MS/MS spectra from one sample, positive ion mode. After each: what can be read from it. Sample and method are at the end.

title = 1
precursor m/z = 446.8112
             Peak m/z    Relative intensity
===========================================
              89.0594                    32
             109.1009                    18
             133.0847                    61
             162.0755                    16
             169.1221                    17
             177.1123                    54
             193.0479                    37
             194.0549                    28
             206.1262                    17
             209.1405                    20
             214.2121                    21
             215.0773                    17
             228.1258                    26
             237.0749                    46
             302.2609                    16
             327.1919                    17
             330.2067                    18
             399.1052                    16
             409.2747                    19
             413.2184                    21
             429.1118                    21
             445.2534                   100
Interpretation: Small ions: 89.0594 C4H9O2+. tR 243 s.

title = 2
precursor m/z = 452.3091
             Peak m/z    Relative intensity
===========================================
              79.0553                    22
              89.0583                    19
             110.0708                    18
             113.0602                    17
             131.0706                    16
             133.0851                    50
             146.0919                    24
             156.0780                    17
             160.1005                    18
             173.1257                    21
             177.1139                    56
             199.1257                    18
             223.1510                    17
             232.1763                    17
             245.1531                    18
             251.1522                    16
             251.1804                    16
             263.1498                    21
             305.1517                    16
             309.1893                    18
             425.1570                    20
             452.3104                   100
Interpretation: Small ions: 89.0583 C4H9O2+, 79.0553 C6H7+. tR 244 s.

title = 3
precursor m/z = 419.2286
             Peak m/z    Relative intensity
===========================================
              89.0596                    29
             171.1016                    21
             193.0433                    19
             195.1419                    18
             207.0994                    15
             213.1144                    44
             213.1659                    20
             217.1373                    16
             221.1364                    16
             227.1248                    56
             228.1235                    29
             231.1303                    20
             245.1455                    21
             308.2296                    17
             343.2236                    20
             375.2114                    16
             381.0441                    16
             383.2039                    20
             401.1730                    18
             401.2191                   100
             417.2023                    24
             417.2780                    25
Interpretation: Mass differences fit H2O to 401.2191, 2 H2O to 383.2039. Small ions: 89.0596 C4H9O2+. tR 247 s.

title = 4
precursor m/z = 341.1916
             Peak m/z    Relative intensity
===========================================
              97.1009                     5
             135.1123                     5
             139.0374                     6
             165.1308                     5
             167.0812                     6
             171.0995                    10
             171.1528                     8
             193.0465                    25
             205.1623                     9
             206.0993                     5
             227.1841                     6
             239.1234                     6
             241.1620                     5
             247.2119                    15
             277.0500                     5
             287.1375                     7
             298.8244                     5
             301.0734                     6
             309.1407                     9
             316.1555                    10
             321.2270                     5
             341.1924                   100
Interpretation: Small ions: 97.1009 C7H13+. tR 248 s.

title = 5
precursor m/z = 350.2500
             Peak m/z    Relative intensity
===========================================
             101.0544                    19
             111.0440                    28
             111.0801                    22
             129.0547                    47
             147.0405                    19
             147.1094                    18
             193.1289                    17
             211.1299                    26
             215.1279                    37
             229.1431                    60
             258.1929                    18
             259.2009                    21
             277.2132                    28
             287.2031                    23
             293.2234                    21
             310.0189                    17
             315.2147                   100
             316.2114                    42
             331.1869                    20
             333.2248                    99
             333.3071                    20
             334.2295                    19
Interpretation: Tentative formulas, best first: C17H36NO6+ 0.08. Mass differences fit NH3 to 333.2248, H2O + NH3 to 315.2147. tR 252 s.

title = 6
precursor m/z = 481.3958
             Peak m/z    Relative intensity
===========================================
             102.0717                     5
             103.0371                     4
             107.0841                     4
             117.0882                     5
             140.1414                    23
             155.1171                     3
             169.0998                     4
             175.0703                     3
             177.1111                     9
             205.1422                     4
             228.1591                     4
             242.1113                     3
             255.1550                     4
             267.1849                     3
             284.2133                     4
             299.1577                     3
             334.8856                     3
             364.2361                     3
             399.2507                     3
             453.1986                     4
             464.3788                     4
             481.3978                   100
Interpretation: Small ions: 140.1414 C9H18N+, 103.0371 C4H7O3+. tR 264 s.

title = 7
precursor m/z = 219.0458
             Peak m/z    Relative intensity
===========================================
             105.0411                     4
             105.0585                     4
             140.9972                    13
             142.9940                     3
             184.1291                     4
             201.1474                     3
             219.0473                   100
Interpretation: Ion formula probably C12H11O2S+. This scan alone may not settle the call. tR 268 s.

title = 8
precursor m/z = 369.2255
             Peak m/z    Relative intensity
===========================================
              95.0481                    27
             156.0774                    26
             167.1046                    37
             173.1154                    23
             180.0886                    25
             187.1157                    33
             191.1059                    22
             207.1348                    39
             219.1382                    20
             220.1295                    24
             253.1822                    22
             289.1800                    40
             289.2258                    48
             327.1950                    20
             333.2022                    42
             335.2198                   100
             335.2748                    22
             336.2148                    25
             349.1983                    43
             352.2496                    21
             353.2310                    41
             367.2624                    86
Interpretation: Mass differences fit 2 H2O to 333.2022. tR 273 s.

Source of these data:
Sample origin: Homo sapiens
MS platform: maXis
Preparation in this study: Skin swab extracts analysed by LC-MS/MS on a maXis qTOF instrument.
Run details: material: skin swab extract
Project: skin swabs
Repository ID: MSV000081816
